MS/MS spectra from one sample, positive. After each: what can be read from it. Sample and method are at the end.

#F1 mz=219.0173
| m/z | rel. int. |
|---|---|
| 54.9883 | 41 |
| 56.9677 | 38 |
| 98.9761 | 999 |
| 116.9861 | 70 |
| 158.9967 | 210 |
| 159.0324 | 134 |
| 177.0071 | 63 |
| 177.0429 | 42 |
Reads as metal adduct ion. Observed at 1107 s.

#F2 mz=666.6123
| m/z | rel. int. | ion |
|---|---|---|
| 369.3517 | 999 | C27H45+ |
| 649.5409 | 81 |  |
| 666.6154 | 427 | precursor |
Ion C45H80NO2+, likely [M+NH4]+ of C45H76O2; structure open. A better scan would help confirm this. Observed at 963 s.

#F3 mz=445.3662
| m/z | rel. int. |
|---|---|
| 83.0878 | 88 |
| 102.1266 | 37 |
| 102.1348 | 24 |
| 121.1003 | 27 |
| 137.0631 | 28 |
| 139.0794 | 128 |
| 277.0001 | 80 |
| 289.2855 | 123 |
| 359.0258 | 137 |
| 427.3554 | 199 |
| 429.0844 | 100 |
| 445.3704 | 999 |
Tentative composition C29H49O3+. Observed at 671 s.

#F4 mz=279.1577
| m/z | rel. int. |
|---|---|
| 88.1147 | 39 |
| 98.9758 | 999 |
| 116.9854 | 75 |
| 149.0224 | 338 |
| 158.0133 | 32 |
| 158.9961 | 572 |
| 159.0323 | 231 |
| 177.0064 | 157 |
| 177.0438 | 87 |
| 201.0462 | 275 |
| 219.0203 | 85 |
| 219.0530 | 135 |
Reads as calcium adduct ion (CaC10H27N2O4+). Observed at 681 s.

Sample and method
Sample origin: Homo sapiens
Time: visit 4
Material: plasma
Clinical group: metabolic syndrome
Title: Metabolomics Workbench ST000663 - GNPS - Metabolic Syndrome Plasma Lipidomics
Keywords: Metabolomics Workbench, ST000663, MS analysis
MassIVE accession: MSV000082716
